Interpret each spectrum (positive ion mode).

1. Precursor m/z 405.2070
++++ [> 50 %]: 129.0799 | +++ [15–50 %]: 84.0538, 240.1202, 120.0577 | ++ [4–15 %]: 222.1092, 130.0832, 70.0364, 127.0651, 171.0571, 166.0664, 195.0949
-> Reads as magnesium adduct ion (MgC14H34N2O8Na+). Confidence 0.58. Eluted at 2.2 min.

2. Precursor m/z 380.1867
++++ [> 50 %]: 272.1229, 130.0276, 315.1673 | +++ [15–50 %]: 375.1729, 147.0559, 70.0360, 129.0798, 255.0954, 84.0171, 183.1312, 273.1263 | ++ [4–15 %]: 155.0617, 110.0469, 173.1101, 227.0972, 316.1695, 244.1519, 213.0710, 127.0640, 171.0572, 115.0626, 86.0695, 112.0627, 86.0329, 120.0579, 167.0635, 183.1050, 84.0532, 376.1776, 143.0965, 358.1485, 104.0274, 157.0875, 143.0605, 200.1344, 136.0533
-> By mass alone: 143.0605 C9H7N2+. No confident formula. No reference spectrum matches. Eluted at 2.4 min.

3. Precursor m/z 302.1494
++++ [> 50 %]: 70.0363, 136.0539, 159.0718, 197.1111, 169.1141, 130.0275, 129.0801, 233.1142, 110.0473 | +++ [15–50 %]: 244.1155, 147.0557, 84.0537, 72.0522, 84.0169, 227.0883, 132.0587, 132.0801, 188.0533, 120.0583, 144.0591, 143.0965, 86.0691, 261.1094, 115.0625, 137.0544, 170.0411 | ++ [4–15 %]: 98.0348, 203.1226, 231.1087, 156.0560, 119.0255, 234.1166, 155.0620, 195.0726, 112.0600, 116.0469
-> By mass alone: 156.0560 C9H6N3+, 98.0348 C3H4N3O+. No confident formula. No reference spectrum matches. Eluted at 2.5 min.

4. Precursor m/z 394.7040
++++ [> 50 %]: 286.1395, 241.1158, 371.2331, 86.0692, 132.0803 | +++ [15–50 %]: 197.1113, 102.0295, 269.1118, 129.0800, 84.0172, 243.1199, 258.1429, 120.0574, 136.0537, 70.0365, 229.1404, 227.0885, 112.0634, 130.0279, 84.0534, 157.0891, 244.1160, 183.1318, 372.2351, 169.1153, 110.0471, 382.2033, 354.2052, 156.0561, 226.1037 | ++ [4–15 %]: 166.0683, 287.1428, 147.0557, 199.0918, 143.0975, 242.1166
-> By mass alone: 156.0561 C9H6N3+, 132.0803 C9H10N+. No confident formula. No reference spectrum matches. Eluted at 2.7 min.

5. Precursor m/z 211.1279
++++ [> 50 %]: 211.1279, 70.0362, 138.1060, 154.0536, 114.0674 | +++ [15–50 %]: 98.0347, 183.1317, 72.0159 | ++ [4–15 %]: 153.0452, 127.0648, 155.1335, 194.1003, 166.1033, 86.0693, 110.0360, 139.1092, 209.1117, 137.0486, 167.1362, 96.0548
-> Mass differences fit NH3 to 194.1003, CO to 183.1317. No confident formula. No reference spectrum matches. Eluted at 2.7 min.

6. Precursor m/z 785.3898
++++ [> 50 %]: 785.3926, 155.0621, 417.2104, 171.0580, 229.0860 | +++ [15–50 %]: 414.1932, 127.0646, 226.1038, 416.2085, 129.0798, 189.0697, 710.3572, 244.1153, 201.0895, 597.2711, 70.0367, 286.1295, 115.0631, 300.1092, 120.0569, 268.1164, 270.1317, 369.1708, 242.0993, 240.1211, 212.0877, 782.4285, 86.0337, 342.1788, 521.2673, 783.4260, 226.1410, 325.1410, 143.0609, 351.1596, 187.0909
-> Mass differences fit C2H5NO2 to 710.3572. By mass alone: 143.0609 C9H7N2+. No confident formula. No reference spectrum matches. Eluted at 2.7 min.

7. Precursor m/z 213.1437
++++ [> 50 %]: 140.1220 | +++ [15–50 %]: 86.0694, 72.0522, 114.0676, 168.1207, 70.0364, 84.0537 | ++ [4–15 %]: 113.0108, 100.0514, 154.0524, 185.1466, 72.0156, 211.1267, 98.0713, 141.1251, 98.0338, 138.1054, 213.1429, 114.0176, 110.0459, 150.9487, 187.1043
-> Mass differences fit CH3NO to 168.1207. No confident formula. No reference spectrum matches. Eluted at 3.0 min.

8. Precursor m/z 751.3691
++++ [> 50 %]: 489.2310 [C19H33N6O9+], 263.1266 [C13H17N3O3+•], 751.3689 [C38H51N6O10+ (precursor)], 326.1621 [C17H20N5O2+], 261.1113 [C15H17O4+] | +++ [15–50 %]: 233.1141, 197.1121, 360.1839, 490.2349, 169.1146, 166.0673, 136.0541, 461.2350 [C18H33N6O8+], 209.0766 [C6H13N2O6+], 264.1294 | ++ [4–15 %]: 70.0365, 392.1752 [C26H22N3O+], 342.1722 [C21H20N5+], 120.0575, 327.1656, 374.1630, 588.3017 [C29H42N5O8+], 181.0791, 155.0618, 227.0886 [C7H11N6O3+], 262.1146, 171.0579, 189.0691 [C15H9+], 234.1155, 244.1156, 116.0471, 129.0804, 183.1326, 462.2380, 361.1866, 226.1026 [C6H16N3O6+]
-> Best ion formula, uncertain: C38H51N6O10+. The call may need more than this one scan. Confidence 0.53. Eluted at 3.1 min.
Ranked candidates for C38H50N6O10 [M+H]+: CC(C)C(NC(=O)C1CCCN1C(=O)C(N)Cc1ccc(O)cc1)C(=O)NC(CCC(=O)O)C(=O)N1CCCC1C(=O)NC(Cc1ccccc1)C(=O)O (0.35); other (0.65)

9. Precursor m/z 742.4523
++++ [> 50 %]: 211.1285 [C7H19N2O5+], 441.3022, 183.1315 | +++ [15–50 %]: 155.0615, 324.2187 [C19H26N5+], 742.4517 [C38H60N7O8+ (precursor)], 625.3702 [C33H49N6O6+], 231.1563 [C8H19N6O2+], 512.2836 [C22H38N7O7+], 399.1967 [C27H27O3+], 484.2889, 442.3052, 284.1279 [C17H18NO3+], 302.1398 [C18H16N5+], 597.3754 [C32H49N6O5+], 127.0642, 626.3727, 371.2020 | ++ [4–15 %]: 212.1315, 245.1153 [C11H13N6O+], 217.1184 [C9H17N2O4+], 370.2050 [C11H28N7O7+], 513.2869, 274.1433 [C16H20NO3+], 485.2919, 120.0579, 325.2225, 184.1347, 400.1991, 598.3781, 358.2048 [C10H28N7O7+], 70.0363, 227.1605, 588.3748 [C31H50N5O6+], 223.1292 [C8H19N2O5+], 443.3050
-> Best ion formula, uncertain: C38H60N7O8+. The call may need more than this one scan. Confidence 0.52. Eluted at 3.5 min.
Ranked candidates for C38H59N7O8 [M+H]+: CCC(C)C(NC(=O)C(NC(=O)C1CCCN1C(=O)C(Cc1ccccc1)NC(=O)C1CCCN1C(=O)CN)C(C)CC)C(=O)NC(C(=O)O)C(C)C (0.11); CCC(C)C(NC(=O)C1CCCN1C(=O)C(Cc1ccccc1)NC(=O)C1CCCN1C(=O)CN)C(=O)NC(CC(C)C)C(=O)NC(C(=O)O)C(C)C (0.06); other (0.83)

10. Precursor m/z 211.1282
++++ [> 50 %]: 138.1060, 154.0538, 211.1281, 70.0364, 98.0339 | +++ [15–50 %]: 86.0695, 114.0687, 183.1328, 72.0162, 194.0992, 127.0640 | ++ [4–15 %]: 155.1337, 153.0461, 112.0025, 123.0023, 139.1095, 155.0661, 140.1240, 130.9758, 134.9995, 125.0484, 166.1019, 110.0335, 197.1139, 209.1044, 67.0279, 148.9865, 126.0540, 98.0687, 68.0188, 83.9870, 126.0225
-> Mass differences fit CO to 183.1328. No confident formula. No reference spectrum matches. Eluted at 3.9 min.

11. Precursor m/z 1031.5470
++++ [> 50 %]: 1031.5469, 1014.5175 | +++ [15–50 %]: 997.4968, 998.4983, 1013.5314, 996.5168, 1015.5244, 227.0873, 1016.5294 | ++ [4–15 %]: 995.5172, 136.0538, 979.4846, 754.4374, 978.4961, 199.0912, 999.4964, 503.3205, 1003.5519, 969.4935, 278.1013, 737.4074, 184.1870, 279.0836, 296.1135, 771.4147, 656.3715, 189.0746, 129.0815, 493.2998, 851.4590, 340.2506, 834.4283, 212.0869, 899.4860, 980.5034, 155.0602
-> Mass differences fit NH3 to 1014.5175, CO to 1003.5519. No confident formula. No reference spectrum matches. Eluted at 4.1 min.

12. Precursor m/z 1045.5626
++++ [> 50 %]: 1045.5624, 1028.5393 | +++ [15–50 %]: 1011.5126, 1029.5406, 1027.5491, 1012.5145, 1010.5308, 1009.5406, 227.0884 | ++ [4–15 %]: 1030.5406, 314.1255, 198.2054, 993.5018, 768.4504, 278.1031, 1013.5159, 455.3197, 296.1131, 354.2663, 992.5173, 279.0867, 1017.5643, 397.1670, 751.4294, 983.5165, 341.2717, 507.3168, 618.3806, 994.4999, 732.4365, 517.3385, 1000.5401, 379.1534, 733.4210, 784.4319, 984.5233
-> Mass differences fit H2O to 1027.5491, 2 H2O to 1009.5406. No confident formula. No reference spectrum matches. Eluted at 4.2 min.

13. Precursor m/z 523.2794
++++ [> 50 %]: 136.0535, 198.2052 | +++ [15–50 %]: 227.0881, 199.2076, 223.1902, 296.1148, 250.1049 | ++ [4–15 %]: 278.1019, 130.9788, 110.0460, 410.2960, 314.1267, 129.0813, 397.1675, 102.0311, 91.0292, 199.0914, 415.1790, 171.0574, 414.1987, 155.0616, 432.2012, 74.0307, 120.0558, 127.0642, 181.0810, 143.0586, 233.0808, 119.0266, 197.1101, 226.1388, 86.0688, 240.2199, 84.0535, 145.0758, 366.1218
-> By mass alone: 145.0758 C9H9N2+, 91.0292 C5H3N2+. No confident formula. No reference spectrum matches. Eluted at 4.2 min.

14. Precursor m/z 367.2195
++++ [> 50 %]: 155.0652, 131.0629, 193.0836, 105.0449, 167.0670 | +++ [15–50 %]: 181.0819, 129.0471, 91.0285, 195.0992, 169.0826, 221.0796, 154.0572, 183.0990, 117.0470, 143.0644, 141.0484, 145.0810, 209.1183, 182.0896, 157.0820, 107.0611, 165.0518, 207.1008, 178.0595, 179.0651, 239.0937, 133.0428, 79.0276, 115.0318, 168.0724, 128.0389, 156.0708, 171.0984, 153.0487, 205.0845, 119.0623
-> By mass alone: 105.0449 C6H5N2+, 91.0285 C5H3N2+. No confident formula. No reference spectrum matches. Eluted at 4.3 min.

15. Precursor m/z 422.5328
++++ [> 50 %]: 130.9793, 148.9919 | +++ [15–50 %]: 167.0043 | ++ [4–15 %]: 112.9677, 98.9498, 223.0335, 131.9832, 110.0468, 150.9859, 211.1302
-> Likely inorganic or metal-containing ion. Confidence 0.80. Eluted at 4.3 min.

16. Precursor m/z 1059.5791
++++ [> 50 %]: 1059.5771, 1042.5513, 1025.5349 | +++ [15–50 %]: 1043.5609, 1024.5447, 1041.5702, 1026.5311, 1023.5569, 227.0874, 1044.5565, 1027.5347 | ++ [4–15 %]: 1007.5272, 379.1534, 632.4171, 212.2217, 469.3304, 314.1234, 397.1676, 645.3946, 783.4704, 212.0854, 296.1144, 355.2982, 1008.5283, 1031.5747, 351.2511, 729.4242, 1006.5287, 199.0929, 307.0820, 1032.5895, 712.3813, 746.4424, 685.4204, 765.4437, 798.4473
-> Mass differences fit NH3 to 1042.5513, 2 H2O to 1023.5569. No confident formula. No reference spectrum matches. Eluted at 4.4 min.

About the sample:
Study organism: Skin microbe isolates
Instrument: impact HD
This injection: extract: SPE HLB, 100% MeOH elution; material: culture extract of skin isolate; setting: human skin isolate; medium: TSB
Study: Human Skin Microbiome Isolates
MassIVE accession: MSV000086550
